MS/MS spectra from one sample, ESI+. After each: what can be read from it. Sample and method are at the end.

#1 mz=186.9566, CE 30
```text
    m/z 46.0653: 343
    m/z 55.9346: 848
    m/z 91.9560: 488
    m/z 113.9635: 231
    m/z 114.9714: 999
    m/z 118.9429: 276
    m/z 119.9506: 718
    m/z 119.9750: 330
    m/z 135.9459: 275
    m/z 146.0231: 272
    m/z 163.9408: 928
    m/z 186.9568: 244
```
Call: Likely inorganic or metal-containing ion. Elutes at 261 s.

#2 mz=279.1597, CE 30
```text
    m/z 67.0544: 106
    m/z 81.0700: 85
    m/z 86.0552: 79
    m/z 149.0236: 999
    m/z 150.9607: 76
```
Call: C16H23O4+; most likely C16H22O4 as [M+H]+. No structure assigned. Class: Benzene and substituted derivatives. Elutes at 262 s.
Assigned peaks: m/z 67.0544 C5H7+; m/z 81.0700 C6H9+; m/z 149.0236 C8H5O3+
Structure candidates for C16H22O4 [M+H]+, most likely first: Dibutyl phthalate, CCCCOC(=O)c1ccccc1C(=O)OCCCC, p=30%; Octyl hydrogen phthalate, CCCCCCCCOC(=O)c1ccccc1C(=O)O, p=4%; Diisobutyl phthalate, CC(C)COC(=O)c1ccccc1C(=O)OCC(C)C, p=3%; none of these, p=63%

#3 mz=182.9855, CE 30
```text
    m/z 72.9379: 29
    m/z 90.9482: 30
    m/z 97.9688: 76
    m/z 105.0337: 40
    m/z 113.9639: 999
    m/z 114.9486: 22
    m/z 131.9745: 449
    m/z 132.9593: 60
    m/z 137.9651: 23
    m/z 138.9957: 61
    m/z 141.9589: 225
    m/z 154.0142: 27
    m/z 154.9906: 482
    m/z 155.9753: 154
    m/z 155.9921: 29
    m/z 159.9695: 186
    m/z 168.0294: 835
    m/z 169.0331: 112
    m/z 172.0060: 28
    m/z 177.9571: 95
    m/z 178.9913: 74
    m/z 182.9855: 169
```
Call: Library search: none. No formula scored well. Precursor loses HCN to 155.9753, CO to 154.9906. Elutes at 262 s.

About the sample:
Acquired on: Thermo Orbitrap Exploris 120
Run details: group: thermophile; treatment: thermophilic isolate inoculated, 55 C for 48 hours; material: sterilized milk culture; strain: isolate DR1; method: positive ion mode; chromatography: Reversed phase; ACQUITY UPLC HSS T3 (150 x 2.1mm,1.8um)
Title: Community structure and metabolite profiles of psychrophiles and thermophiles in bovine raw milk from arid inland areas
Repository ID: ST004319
